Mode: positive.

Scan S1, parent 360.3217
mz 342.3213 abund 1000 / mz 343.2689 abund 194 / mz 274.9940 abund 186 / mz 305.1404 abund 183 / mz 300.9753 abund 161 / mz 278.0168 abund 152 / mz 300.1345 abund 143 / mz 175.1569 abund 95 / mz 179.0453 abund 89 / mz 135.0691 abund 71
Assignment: The ion is C22H43NNaO+. Another ion of the same compound would help confirm this. Some main peaks are unassigned, so the spectrum may be mixed. Elutes at 38.9 min.

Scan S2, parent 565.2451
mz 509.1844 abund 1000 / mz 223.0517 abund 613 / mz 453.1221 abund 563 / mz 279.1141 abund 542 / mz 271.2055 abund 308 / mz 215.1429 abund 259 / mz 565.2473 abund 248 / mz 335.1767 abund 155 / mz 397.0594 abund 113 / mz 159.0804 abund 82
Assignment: Best ion formula, uncertain: C29H43O7P2+. Estimated probability 0.58. Elutes at 36.9 min.
Peak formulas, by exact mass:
- 159.0804 C11H11O+
- 215.1429 C15H19O+
- 223.0517 C11H12O3P+
- 271.2055 C19H27O+
- 279.1141 C15H20O3P+
- 335.1767 C19H28O3P+
- 397.0594 C17H19O7P2+
- 453.1221 C21H27O7P2+
- 509.1844 C25H35O7P2+ (loss of C4H8)
- 565.2473 C29H43O7P2+ precursor

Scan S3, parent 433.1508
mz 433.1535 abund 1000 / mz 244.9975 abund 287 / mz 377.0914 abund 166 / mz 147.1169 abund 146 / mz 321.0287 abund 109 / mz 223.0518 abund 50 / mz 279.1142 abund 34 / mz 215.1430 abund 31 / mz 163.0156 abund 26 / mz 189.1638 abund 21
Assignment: Fragments with one fitting formula: 147.1169 C11H15+. Formula candidates: C19H31O7P2+ (98% of fragment height). Elutes at 37.5 min.

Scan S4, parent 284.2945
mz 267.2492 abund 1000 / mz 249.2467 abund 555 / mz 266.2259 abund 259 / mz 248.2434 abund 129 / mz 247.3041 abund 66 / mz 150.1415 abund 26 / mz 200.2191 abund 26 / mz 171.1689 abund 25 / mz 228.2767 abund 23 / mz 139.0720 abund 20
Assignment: Best ion formula, uncertain: C18H38NO+. This scan alone may not settle the call. Some main peaks are unassigned, so the spectrum may be mixed. Elutes at 38.5 min.

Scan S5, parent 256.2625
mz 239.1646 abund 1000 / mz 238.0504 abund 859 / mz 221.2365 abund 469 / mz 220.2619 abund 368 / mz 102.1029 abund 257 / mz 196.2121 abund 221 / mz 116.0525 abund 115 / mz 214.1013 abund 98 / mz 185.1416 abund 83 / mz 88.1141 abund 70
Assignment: Best ion formula, uncertain: C16H34NO+. This scan alone may not settle the call. Some main peaks are unassigned, so the spectrum may be mixed. Elutes at 37.6 min.

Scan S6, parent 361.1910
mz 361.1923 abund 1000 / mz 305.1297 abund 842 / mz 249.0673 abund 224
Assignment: Best ion formula, uncertain: C21H30O3P+. Likely class: Benzene and substituted derivatives. Estimated probability 0.63. Elutes at 36.9 min.
Possible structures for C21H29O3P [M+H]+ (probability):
- CC(C)(C)c1ccc(OP(C)(=O)Oc2ccc(C(C)(C)C)cc2)cc1 0.19
- CC(C)(C)c1ccccc1OP(C)(=O)Oc1ccccc1C(C)(C)C (in silico) 0.03
- something else 0.78
Peak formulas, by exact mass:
- 249.0673 C13H14O3P+
- 305.1297 C17H22O3P+ (loss of C4H8)
- 361.1923 C21H30O3P+ precursor

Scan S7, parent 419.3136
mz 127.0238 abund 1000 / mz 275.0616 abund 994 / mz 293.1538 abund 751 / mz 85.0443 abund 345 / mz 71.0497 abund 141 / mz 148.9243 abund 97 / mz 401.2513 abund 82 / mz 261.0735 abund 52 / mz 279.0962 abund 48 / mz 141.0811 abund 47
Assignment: The ion is C26H43O4+. This scan alone may not settle the call. Some main peaks are unassigned, so the spectrum may be mixed. Elutes at 37.7 min.

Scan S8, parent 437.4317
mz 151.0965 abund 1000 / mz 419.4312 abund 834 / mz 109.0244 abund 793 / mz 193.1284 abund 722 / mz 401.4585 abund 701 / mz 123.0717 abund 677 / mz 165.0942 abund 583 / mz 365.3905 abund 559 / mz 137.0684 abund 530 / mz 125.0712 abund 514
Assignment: The ion is C29H57O2+. This scan alone may not settle the call. Some main peaks are unassigned, so the spectrum may be mixed. Elutes at 38.0 min.

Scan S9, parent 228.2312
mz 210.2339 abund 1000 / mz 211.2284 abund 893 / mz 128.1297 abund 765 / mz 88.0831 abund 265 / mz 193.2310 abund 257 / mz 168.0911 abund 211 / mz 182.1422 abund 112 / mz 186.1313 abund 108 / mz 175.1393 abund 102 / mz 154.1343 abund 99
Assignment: Best ion formula, uncertain: C14H30NO+. This scan alone may not settle the call. Some main peaks are unassigned, so the spectrum may be mixed. Elutes at 38.3 min.

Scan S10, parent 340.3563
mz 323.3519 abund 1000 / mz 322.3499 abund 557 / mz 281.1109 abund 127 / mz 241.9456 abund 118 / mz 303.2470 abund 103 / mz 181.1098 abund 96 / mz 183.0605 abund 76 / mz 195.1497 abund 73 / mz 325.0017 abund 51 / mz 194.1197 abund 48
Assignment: Best ion formula, uncertain: C22H46NO+. This scan alone may not settle the call. Elutes at 38.7 min.

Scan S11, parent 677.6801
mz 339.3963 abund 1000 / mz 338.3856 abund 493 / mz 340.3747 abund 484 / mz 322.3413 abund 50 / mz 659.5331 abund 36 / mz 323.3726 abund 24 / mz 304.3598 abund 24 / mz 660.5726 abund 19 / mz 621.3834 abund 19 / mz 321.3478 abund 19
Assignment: Best ion formula, uncertain: C44H87N2O2+. The selected precursor is its M+2 isotope peak. Elutes at 37.8 min.

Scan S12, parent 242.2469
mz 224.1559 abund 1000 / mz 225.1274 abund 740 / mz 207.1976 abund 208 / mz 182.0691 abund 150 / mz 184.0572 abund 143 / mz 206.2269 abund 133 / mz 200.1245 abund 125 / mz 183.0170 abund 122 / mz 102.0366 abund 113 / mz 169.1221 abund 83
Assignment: Best ion formula, uncertain: C15H32NO+. This scan alone may not settle the call. Some main peaks are unassigned, so the spectrum may be mixed. Elutes at 38.6 min.

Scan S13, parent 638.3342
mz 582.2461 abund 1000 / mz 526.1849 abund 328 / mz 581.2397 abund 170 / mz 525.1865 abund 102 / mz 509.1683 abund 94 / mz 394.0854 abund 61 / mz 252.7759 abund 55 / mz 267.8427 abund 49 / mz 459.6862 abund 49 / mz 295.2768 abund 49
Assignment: Best ion formula, uncertain: C33H54NO7P2+. Another ion of the same compound would help confirm this. Some main peaks are unassigned, so the spectrum may be mixed. Elutes at 36.9 min.

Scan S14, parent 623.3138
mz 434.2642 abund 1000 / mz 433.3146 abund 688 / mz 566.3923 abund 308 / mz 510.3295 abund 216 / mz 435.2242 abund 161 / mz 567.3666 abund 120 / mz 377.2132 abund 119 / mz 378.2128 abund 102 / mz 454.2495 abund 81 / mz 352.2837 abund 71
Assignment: Best ion formula, uncertain: C33H51O7P2+. The selected precursor is its M+2 isotope peak. Elutes at 36.9 min.

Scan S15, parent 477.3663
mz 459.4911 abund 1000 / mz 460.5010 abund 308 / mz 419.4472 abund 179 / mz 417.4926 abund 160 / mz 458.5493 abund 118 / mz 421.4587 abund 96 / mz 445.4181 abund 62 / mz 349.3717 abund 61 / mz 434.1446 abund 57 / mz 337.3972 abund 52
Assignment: Best ion formula, uncertain: C28H49N2O4+. This scan alone may not settle the call. Some main peaks are unassigned, so the spectrum may be mixed. Elutes at 39.0 min.

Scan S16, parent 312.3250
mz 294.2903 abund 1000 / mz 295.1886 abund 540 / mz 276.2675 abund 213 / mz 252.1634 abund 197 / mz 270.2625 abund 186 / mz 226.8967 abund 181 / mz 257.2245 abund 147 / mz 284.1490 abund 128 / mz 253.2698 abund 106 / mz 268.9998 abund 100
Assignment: Best ion formula, uncertain: C20H42NO+. This scan alone may not settle the call. Elutes at 38.4 min.

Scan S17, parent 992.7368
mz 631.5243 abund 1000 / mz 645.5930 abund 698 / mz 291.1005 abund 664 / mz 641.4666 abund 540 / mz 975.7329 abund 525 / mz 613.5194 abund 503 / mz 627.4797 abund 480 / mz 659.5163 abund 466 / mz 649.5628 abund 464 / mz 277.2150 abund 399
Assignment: Best ion formula, uncertain: C57H102NO12+. This scan alone may not settle the call. Elutes at 38.3 min.

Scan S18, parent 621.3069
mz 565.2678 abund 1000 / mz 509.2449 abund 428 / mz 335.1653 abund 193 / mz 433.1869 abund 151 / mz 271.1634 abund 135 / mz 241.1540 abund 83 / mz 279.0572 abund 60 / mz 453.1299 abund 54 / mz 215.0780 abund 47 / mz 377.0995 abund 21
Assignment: The ion is C33H51O7P2+. This scan alone may not settle the call. Elutes at 38.9 min.

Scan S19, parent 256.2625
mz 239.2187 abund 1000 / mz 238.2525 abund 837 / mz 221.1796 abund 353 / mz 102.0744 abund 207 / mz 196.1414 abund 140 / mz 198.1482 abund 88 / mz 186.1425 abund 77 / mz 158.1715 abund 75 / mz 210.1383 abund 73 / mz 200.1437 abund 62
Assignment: Best ion formula, uncertain: C16H34NO+. Some main peaks are unassigned, so the spectrum may be mixed. Elutes at 38.7 min.

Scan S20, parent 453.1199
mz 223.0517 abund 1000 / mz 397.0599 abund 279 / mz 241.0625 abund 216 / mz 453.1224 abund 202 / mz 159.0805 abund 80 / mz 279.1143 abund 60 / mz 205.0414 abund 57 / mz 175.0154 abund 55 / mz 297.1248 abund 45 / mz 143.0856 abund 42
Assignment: Mass differences fit C4H8 to 397.0599. Formula candidates: C21H27O7P2+ (100% of fragment height). Elutes at 37.1 min.

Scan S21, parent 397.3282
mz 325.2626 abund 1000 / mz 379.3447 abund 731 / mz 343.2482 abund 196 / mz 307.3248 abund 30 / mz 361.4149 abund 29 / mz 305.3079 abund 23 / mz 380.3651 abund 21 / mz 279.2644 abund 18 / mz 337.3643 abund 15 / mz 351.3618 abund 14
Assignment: Best ion formula, uncertain: C24H45O4+. This scan alone may not settle the call. Some main peaks are unassigned, so the spectrum may be mixed. Elutes at 39.1 min.

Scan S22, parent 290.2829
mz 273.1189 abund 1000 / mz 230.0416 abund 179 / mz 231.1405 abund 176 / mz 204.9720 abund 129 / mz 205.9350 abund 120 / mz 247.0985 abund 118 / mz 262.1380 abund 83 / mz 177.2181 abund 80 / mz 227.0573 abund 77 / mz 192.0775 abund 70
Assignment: Best ion formula, uncertain: C20H36N+. Some main peaks are unassigned, so the spectrum may be mixed. Elutes at 39.3 min.

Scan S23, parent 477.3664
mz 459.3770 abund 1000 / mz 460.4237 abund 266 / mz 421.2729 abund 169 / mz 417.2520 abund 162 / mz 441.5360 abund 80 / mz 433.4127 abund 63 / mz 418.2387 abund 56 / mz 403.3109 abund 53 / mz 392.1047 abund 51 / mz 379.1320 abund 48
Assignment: Best ion formula, uncertain: C28H49N2O4+. This scan alone may not settle the call. Elutes at 38.0 min.

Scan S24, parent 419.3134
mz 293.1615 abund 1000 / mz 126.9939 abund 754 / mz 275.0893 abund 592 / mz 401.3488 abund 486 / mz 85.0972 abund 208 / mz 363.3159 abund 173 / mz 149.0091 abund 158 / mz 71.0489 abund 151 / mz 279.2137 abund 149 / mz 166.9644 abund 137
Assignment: The ion is C26H43O4+. This scan alone may not settle the call. Some main peaks are unassigned, so the spectrum may be mixed. Elutes at 36.7 min.

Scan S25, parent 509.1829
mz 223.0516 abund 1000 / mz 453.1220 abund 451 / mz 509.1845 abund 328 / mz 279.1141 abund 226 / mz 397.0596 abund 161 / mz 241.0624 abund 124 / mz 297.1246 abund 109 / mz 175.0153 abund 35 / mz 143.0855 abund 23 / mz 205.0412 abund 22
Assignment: Reads as metal adduct ion. Estimated probability 0.66. Elutes at 37.0 min.

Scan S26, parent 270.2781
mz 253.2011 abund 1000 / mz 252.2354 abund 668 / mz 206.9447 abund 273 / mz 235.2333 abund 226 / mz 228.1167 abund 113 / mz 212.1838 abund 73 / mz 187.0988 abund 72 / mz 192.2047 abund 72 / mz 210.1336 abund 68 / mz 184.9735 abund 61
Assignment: Best ion formula, uncertain: C17H36NO+. This scan alone may not settle the call. Some main peaks are unassigned, so the spectrum may be mixed. Elutes at 38.6 min.

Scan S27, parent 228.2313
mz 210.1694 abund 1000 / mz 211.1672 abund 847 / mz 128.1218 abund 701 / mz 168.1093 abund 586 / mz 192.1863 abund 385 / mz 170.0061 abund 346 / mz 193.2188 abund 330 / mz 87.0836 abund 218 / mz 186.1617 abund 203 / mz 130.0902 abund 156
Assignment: Best ion formula, uncertain: C14H30NO+. This scan alone may not settle the call. Some main peaks are unassigned, so the spectrum may be mixed. Elutes at 39.3 min.

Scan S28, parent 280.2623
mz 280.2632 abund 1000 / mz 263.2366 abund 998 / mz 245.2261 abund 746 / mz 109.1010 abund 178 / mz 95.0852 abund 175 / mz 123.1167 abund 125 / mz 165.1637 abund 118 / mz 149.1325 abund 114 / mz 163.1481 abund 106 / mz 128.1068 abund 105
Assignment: Tentatively the lipid FA 18:2 amide (C18H33NO, [M+H]+). Estimated probability 0.63. Elutes at 38.1 min.
Peak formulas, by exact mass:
- 95.0852 C7H11+
- 109.1010 C8H13+
- 123.1167 C9H15+
- 128.1068 C7H14NO+
- 149.1325 C11H17+
- 163.1481 C12H19+
- 165.1637 C12H21+
- 245.2261 C18H29+ (loss of H2O + NH3)
- 263.2366 C18H31O+ (loss of NH3)
- 280.2632 C18H34NO+ precursor

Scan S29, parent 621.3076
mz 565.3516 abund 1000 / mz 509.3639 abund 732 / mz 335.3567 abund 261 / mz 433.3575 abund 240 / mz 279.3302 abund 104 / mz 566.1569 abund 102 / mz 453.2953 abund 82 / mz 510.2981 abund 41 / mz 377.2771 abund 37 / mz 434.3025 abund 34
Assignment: The ion is C33H51O7P2+. This scan alone may not settle the call. Some main peaks are unassigned, so the spectrum may be mixed. Elutes at 36.8 min.

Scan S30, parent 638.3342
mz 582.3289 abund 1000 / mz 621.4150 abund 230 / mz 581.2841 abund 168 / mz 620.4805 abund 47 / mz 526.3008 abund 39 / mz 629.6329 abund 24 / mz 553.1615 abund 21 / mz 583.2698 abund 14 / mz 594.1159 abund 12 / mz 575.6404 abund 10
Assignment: Best ion formula, uncertain: C33H54NO7P2+. Another ion of the same compound would help confirm this. Elutes at 37.9 min.

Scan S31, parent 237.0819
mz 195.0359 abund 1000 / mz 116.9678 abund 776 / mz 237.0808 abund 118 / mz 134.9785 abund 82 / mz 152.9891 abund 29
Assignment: Likely calcium adduct ion: CaC8H21O3S+. Estimated probability 0.93. Elutes at 37.8 min.

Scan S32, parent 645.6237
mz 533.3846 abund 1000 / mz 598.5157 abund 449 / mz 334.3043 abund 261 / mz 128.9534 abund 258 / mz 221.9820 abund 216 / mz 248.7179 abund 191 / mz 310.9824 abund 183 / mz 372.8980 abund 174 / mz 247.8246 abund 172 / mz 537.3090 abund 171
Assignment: Best ion formula, uncertain: C40H82N2NaO2+. Another ion of the same compound would help confirm this. Elutes at 38.8 min.

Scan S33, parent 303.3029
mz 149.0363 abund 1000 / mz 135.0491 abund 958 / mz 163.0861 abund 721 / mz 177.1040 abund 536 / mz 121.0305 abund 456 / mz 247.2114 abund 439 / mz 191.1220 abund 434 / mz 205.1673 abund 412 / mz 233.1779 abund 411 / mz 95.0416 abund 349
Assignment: The ion is C22H39+. This scan alone may not settle the call. Some main peaks are unassigned, so the spectrum may be mixed. Elutes at 37.8 min.

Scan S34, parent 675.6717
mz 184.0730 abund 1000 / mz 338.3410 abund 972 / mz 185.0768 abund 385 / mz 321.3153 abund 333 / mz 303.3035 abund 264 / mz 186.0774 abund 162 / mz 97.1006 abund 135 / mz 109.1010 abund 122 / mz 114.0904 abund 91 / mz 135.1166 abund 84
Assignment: Possibly a dimer of the ion at 338.3410. Fragments with one fitting formula: 135.1166 C10H15+, 109.1010 C8H13+, 97.1006 C7H13+. Elutes at 37.6 min.

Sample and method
Species: Homo sapiens
MS platform: LTQ Orbitrap Velos
Study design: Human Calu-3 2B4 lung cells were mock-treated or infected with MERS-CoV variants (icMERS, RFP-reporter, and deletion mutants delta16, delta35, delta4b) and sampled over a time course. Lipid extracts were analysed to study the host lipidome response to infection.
Time: 18 hours
Method: lipidomics, positive mode
Treatment: icMERS-CoV infection
Material: Calu-3 2B4 cells
Title: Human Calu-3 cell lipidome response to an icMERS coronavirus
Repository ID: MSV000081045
